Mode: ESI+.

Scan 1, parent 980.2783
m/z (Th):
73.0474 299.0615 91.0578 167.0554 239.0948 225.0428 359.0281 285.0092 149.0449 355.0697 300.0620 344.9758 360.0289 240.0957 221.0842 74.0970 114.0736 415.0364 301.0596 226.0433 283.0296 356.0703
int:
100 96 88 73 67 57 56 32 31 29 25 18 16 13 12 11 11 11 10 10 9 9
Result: Likely siloxane background ion. (p = 0.95). It comes off at 12.9 min.

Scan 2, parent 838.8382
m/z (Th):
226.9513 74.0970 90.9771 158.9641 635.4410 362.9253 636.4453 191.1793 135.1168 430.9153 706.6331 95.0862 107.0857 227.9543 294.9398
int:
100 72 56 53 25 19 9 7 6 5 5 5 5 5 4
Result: Small ions: 74.0970 C4H12N+. It comes off at 12.9 min.

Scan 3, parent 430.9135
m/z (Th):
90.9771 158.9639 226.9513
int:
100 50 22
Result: Likely salt cluster ion: C6H6O12Na7+. (p = 0.84). It comes off at 13.0 min.

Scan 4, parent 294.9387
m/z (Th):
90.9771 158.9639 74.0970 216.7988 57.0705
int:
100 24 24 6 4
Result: Likely inorganic or metal-containing ion. (p = 0.80). It comes off at 13.0 min.

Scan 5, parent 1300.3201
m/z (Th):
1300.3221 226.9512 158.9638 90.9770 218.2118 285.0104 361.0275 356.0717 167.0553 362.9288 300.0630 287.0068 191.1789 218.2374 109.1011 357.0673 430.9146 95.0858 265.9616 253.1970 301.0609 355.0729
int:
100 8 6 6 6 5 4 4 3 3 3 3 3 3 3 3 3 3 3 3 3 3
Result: Small ions: 109.1011 C8H13+, 95.0858 C7H11+. It comes off at 13.0 min.

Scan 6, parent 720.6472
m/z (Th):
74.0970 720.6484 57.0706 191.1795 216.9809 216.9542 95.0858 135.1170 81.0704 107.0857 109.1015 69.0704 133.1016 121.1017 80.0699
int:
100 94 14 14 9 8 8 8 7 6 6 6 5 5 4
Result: Probably Cer 43:0;O4, C43H87NO5, as [M+Na]+. Another ion of the same compound would help confirm this. (p = 0.84). It comes off at 13.0 min.
Peaks:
  720.6484: C43H87NNaO5+ precursor
  191.1795: C14H23+
  109.1015: C8H13+
  107.0857: C8H11+
  95.0858: C7H11+
  81.0704: C6H9+
  74.0970: C4H12N+
  69.0704: C5H9+
  57.0706: C4H9+

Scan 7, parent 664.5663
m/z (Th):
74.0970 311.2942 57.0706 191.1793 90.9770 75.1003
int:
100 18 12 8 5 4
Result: Ranked ion formulas (unconfirmed): C44H74NO3+, score 0.69. Under C44H74NO3+: peaks explained: 311.2942 C20H39O2+, 191.1793 C14H23+, 57.0706 C4H9+. It comes off at 13.0 min.

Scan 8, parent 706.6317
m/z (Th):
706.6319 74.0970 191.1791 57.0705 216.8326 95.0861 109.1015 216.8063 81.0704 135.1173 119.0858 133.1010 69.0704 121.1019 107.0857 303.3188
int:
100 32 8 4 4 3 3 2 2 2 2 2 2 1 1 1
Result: Probably Cer 42:0;O4, C42H85NO5, as [M+Na]+. Another ion of the same compound would help confirm this. (p = 0.82). It comes off at 13.0 min.
Peaks:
  706.6319: C42H85NNaO5+ precursor
  191.1791: C14H23+
  119.0858: C9H11+
  109.1015: C8H13+
  107.0857: C8H11+
  95.0861: C7H11+
  81.0704: C6H9+
  74.0970: C4H12N+
  69.0704: C5H9+
  57.0705: C4H9+

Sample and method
Source given for the study: environmental samples
Acquired on: Q Exactive HF
Preparation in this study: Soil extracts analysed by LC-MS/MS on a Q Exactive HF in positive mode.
Run details: method: positive mode LC-MS/MS, Q Exactive HF; material: forest soil; setting: forest
Study: Tuebingen Forest Soil Meta-Metabolome
Repository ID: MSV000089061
